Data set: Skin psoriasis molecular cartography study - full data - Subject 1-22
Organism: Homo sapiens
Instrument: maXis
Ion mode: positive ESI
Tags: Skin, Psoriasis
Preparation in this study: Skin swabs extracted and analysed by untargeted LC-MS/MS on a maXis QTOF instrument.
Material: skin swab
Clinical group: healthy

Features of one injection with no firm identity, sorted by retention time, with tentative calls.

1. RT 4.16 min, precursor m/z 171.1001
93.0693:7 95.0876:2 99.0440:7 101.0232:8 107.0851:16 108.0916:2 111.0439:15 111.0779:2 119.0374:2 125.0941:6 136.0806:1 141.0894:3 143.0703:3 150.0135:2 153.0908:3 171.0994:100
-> Precursor loses CH2O to 141.0894, CH2O2 to 125.0941, C2H4O2 to 111.0779. Low-mass fragments fit 107.0851 C8H11+, 101.0232 C4H5O3+, 93.0693 C7H9+.

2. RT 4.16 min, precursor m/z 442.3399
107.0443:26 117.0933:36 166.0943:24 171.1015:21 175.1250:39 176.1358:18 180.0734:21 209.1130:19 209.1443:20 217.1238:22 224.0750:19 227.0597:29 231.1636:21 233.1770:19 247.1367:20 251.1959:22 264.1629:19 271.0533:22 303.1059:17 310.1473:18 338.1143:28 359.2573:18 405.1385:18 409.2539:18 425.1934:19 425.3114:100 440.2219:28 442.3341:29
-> Best ion formula, uncertain: C21H48NO8+. A better scan would help confirm this. Some main peaks are unassigned, so the spectrum may be mixed.

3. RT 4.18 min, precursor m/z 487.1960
133.0662:4 133.0853:14[C6H13O3+] 177.0537:6[C10H9O3+] 177.1106:10[C8H17O4+] 185.0953:6[C13H13O+] 191.0668:8[C9H12NaO3+] 215.1122:4 257.0884:5 325.1443:100[C20H21O4+] 326.1439:14
-> Best ion formula, uncertain: C24H32NaO9+. A better scan would help confirm this.

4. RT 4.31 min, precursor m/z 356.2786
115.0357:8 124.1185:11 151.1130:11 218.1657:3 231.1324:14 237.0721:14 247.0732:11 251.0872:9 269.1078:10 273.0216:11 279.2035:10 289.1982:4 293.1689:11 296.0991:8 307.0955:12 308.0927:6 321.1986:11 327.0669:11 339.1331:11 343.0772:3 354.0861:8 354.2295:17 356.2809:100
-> Best ion formula, uncertain: C20H38NO4+. A better scan would help confirm this. Some main peaks are unassigned, so the spectrum may be mixed.

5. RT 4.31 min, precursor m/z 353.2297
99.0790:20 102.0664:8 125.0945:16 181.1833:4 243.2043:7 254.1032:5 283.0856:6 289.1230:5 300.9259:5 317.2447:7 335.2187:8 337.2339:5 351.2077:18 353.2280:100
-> Best ion formula, uncertain: C20H33O5+. A better scan would help confirm this.

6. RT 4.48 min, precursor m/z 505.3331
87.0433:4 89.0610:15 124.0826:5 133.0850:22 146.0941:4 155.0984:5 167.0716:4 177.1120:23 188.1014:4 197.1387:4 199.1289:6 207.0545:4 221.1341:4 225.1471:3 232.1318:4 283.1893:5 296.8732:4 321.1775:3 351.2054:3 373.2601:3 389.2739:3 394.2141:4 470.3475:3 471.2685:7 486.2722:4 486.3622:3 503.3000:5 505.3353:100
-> Best ion formula, uncertain: C24H50NaO9+. This ion alone may not settle the call.

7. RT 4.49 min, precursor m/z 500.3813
80.0576:10 87.0421:11 89.0605:53[C4H9O2+] 115.0781:20 117.0908:54[C6H13O2+] 125.0932:11 133.0862:53[C6H13O3+] 144.0778:14 175.1312:28[C9H19O3+] 177.1097:71 195.1301:10 199.0990:11 209.0840:11 210.1188:10 221.0784:13 221.1371:15[C10H21O5+] 233.1706:32 234.1797:16 277.0957:14 283.1756:10[C12H27O7+] 291.2130:12 327.0873:10 383.0389:12 415.2538:19 483.3509:100[C24H51O9+ (NH3 lost)] 484.3546:22 485.3605:15 500.3783:40[precursor]
-> Likely PPG (8), CC(O)COC(C)COC(C)COC(C)COC(C)COC(C)COC(C)COC(C)CO or a close isomer (C24H50O9, [M+NH4]+). Likely class: Organooxygen compounds. A better scan would help confirm this.
Chance of each structure for C24H50O9 [M+NH4]+: PPG (8), CC(O)COC(C)COC(C)COC(C)COC(C)COC(C)COC(C)COC(C)CO (37%); CC(O)COC(C)COC(C)COC(C)COCC(C)OCC(C)OCC(C)OCC(C)O (6%); OCCCOCCCOCCCOCCCOCCCOCCCOCCCOCCCO (3%); none of these (54%)

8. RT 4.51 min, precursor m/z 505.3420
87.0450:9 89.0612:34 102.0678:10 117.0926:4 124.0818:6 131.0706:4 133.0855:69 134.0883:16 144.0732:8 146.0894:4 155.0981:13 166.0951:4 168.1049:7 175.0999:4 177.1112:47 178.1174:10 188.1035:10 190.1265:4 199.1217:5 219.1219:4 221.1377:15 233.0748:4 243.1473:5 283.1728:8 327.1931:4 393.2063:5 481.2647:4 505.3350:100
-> Low-mass fragments fit 131.0706 C6H11O3+, 87.0450 C4H7O2+.

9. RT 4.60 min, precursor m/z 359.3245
79.0548:5[C6H7+] 109.1021:6 145.0679:5 163.0721:5 167.0710:12 172.0061:5 195.1409:11 209.1173:10 240.2310:100[C15H30NO+] 241.2344:26 242.2487:10[C15H32NO+] 250.1813:5 260.0733:5 261.1074:10 296.2072:8 325.1484:9 359.3265:76[precursor]
-> [M]+ of C20H43N2O3; a weak lead is CCCCCCCCCCCC(=O)NCCC[N+](C)(C)CC(O)CO or something close to it. Likely class: Fatty Acyls. A better scan would help confirm this.
Chance of each structure for C20H43N2O3 [M]+: CCCCCCCCCCCC(=O)NCCC[N+](C)(C)CC(O)CO (66%); none of these (34%)

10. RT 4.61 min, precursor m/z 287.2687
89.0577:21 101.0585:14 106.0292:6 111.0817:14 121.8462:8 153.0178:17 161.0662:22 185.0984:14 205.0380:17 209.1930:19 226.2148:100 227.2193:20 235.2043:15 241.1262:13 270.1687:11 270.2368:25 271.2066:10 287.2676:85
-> Best ion formula, uncertain: C16H35N2O2+.

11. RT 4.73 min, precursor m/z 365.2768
105.0660:1 126.0513:4[C4H9NNaO2+] 165.0690:2 167.0691:1[C9H11O3+] 191.0703:1 199.1498:1 211.0974:1 223.0860:1 229.1888:1[C12H25N2O2+] 240.2301:12[C15H30NO+] 262.2121:9[C15H29NNaO+] 263.2105:2 264.2195:2 267.1222:1 299.2075:1 304.1046:1 307.2727:15 308.2764:4 319.1451:1 321.2984:1 334.1801:1 347.2244:2 349.2139:1 365.2781:100[precursor]
-> Likely Lauramidopropyl betaine, CCCCCCCCCCCC(=O)NCCC[N+](C)(C)CC(=O)[O-] or a close isomer (C19H38N2O3, [M+Na]+). Likely class: Carboxylic acids and derivatives.
Chance of each structure for C19H38N2O3 [M+Na]+: Lauramidopropyl betaine, CCCCCCCCCCCC(=O)NCCC[N+](C)(C)CC(=O)[O-] (88%); none of these (12%)

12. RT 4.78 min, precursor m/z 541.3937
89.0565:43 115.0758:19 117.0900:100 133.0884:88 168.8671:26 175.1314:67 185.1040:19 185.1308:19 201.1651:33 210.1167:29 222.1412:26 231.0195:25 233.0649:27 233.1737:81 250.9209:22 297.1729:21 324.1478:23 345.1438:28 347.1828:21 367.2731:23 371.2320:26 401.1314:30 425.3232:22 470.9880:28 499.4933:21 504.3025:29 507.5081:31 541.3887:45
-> Best ion formula, uncertain: C27H57O10+. Some main peaks are unassigned, so the spectrum may be mixed.

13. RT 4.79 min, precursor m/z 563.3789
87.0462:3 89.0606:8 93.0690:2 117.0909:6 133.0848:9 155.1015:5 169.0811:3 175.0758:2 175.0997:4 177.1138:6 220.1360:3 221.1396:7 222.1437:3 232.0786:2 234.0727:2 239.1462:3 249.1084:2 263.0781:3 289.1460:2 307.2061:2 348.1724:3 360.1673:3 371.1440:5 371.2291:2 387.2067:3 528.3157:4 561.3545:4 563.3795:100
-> Best ion formula, uncertain: C27H56NaO10+. This ion alone may not settle the call.

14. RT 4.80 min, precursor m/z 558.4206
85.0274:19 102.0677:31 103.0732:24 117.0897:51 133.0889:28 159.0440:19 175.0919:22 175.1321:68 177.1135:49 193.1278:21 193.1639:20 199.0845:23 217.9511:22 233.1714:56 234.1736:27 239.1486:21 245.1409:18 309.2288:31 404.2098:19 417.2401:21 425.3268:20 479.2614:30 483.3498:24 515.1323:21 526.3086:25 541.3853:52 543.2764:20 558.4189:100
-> Best ion formula, uncertain: C27H60NO10+. This ion alone may not settle the call.

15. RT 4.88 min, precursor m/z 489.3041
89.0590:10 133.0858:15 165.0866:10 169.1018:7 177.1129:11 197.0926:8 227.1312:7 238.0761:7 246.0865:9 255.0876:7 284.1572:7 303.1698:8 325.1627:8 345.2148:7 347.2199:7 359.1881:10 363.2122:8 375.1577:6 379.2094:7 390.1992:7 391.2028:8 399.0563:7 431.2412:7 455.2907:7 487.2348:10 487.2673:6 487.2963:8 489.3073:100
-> Best ion formula, uncertain: C25H45O9+. This spectrum alone may not be enough to confirm it.

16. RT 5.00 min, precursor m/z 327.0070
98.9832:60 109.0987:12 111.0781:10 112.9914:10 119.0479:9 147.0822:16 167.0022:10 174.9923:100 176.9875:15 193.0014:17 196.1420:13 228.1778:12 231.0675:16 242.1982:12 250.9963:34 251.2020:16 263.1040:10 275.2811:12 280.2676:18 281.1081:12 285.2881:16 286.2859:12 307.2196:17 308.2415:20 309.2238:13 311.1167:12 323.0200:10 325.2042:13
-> Composition C9H19Cl3O4P+; not identified further. Some main peaks are unassigned, so the spectrum may be mixed.

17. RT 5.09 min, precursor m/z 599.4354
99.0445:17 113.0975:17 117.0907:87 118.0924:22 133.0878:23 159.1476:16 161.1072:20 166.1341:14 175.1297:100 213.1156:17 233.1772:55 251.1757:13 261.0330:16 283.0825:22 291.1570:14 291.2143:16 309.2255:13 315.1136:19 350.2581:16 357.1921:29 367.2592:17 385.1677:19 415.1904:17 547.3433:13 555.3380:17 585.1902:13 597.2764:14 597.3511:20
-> Best ion formula, uncertain: C30H63O11+. A better scan would help confirm this. Some main peaks are unassigned, so the spectrum may be mixed.

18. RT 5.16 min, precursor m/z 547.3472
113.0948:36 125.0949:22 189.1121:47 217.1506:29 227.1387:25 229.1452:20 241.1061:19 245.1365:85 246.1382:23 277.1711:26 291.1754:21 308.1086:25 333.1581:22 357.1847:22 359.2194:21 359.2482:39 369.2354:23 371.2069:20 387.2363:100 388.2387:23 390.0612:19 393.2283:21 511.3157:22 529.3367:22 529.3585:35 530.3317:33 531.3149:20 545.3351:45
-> Best ion formula, uncertain: C28H51O10+. A better scan would help confirm this.

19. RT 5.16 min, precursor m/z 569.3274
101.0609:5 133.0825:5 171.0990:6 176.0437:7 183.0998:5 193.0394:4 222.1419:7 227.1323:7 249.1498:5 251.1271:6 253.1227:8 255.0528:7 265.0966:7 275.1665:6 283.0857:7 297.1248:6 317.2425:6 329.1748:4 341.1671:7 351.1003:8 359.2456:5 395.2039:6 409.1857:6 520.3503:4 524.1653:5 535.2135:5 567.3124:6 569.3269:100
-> Best ion formula, uncertain: C28H50NaO10+. This ion alone may not settle the call.
